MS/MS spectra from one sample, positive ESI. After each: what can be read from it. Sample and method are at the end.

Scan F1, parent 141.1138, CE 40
DOMINANT (over 50%): 112.0872 [C5H10N3+] 141.1137 [C6H13N4+ precursor]
MAJOR (20 to 50%): 71.0604 [C3H7N2+] 85.0763 [C4H9N2+]
-> Likely Methenamine, C1N2CN3CN1CN(C2)C3 or a close isomer (C6H12N4, [M+H]+). (p = 0.75) The spectrum may be mixed. RT 1015 s.
Candidates for C6H12N4 [M+H]+, with the chance of each: Methenamine, C1N2CN3CN1CN(C2)C3 (38%) | 1,3,5-triazatricyclo[3.3.1.03,7]nonan-7-amine, NC12CN3CN(CN1C3)C2 (3%) | none of these (59%)

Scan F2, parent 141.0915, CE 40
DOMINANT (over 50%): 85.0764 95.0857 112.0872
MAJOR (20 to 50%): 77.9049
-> Likely formula C8H12O2 ([M+H]+, ion C8H13O2+). The spectrum may be mixed. RT 1013 s.

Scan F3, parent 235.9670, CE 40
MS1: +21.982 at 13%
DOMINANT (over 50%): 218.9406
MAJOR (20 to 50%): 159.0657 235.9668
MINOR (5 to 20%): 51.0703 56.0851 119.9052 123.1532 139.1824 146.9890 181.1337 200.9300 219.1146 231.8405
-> Reads as inorganic or metal-containing ion. (p = 0.80). RT 1012 s.

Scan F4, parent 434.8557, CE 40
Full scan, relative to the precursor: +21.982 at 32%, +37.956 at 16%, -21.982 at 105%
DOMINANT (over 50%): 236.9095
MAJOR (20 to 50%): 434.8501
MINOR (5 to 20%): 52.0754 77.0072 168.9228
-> Reads as inorganic or metal-containing ion. (p = 0.65). RT 1014 s.

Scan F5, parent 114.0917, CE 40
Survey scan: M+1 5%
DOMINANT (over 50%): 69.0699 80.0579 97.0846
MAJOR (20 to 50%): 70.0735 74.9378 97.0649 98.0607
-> Likely formula C6H11NO ([M+H]+, ion C6H12NO+). Some main peaks are unassigned, so the spectrum may be mixed. RT 1015 s.

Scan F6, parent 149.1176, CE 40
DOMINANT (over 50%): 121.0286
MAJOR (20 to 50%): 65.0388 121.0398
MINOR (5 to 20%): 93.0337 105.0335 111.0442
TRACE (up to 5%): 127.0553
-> Tentative composition C7H17O3+. The spectrum may be mixed. RT 1015 s.

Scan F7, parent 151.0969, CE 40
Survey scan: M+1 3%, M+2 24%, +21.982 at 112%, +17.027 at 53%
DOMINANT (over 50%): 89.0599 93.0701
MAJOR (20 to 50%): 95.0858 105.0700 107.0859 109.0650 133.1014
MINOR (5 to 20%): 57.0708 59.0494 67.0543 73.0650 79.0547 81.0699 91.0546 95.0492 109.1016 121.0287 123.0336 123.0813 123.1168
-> Likely formula C6H14O4 ([M+H]+, ion C6H15O4+). RT 1015 s.

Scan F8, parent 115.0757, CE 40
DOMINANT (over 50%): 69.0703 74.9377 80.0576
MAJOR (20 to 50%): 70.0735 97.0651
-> Likely formula C6H10O2 ([M+H]+, ion C6H11O2+). The spectrum may be mixed. RT 1016 s.

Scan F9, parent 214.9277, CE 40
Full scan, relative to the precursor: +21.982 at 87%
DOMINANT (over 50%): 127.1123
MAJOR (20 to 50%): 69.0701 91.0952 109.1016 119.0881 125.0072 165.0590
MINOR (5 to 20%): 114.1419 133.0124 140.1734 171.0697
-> Tentative composition CH6KO6P2+. This ion alone may not settle the call. RT 1014 s.

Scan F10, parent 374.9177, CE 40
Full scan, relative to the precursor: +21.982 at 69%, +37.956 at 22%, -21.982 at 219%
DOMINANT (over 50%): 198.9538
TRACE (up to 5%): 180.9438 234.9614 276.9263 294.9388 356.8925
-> Reads as inorganic or metal-containing ion. (p = 0.80). RT 1015 s.

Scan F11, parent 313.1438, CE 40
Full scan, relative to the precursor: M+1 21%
DOMINANT (over 50%): 91.0545 [C7H7+]
MAJOR (20 to 50%): 149.0237 [C8H5O3+]
MINOR (5 to 20%): 193.1336
TRACE (up to 5%): 56.0499 65.0389 165.1388 205.0863 304.2171
-> Likely Benzyl butyl phthalate, CCCCOC(=O)c1ccccc1C(=O)OCc1ccccc1 or a close isomer (C19H20O4, [M+H]+). Likely class: Benzene and substituted derivatives. (p = 0.86). RT 1016 s.
Candidates for C19H20O4 [M+H]+, with the chance of each: Benzyl butyl phthalate, CCCCOC(=O)c1ccccc1C(=O)OCc1ccccc1 (86%) | none of these (14%)

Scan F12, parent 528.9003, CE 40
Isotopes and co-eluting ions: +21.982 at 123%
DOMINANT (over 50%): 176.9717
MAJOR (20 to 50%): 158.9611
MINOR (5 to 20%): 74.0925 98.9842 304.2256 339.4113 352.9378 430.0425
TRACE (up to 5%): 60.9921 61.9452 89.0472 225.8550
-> Reads as inorganic or metal-containing ion. (p = 0.80). RT 1015 s.

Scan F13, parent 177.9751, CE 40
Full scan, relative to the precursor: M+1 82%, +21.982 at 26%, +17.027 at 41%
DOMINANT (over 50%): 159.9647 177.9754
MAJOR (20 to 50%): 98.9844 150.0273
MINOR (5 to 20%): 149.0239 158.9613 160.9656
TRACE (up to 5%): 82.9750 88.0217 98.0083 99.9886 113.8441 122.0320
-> Composition CH7O6P2+; not identified further. What was isolated is the M+1 isotope of that ion. RT 1014 s.

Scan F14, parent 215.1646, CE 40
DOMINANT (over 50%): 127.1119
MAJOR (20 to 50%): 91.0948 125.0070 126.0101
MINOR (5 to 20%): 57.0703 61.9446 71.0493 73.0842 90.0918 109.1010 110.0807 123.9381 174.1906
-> Tentative composition C12H23O3+. The call may need more than this one scan. The spectrum may be mixed. RT 1015 s.

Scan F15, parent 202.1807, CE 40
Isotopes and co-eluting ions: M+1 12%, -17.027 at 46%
DOMINANT (over 50%): 102.0917 [C5H12NO+] 202.1806 [C11H24NO2+ precursor]
MINOR (5 to 20%): 62.0603 [C2H8NO+] 85.0649 [C5H9O+]
TRACE (up to 5%): 57.0703 [C4H9+] 60.0165 107.0857 [C8H11+] 123.1171 [C9H15+] 167.1074
-> [M+H]+ of C11H23NO2; a weak lead is 4-Hydroxy-1-(2-hydroxyethyl)-2,2,6,6-tetramethylpiperidine, CC1(C)CC(O)CC(C)(C)N1CCO or something close to it. Likely class: Piperidines. (p = 0.52). RT 1012 s.
Candidates for C11H23NO2 [M+H]+, with the chance of each: 4-Hydroxy-1-(2-hydroxyethyl)-2,2,6,6-tetramethylpiperidine, CC1(C)CC(O)CC(C)(C)N1CCO (39%) | 1-(2-hydroxyethyl)-2,2,5,6-tetramethylpiperidin-4-ol, CC1C(O)CC(C)(C)N(CCO)C1C (4%) | 1-(2-hydroxyethyl)-2,2,5,5-tetramethylpiperidin-4-ol, CC1(C)CN(CCO)C(C)(C)CC1O (4%) | none of these (53%)

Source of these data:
Instrument: Thermo Q Exactive HF-X Orbitrap
Study design: Mice were infected intraperitoneally with Escherichia coli and serum was collected 48 hours later to study changes in microbial metabolites. Infected mice are compared with uninfected controls by non-targeted metabolomics.
Run type: pooled QC
Method: positive ion data-dependent MS/MS
This injection: material: Blood (serum); chromatography: HILIC; SeQuant ZIC- pHILIC (150 x 2.1mm,5um)
Data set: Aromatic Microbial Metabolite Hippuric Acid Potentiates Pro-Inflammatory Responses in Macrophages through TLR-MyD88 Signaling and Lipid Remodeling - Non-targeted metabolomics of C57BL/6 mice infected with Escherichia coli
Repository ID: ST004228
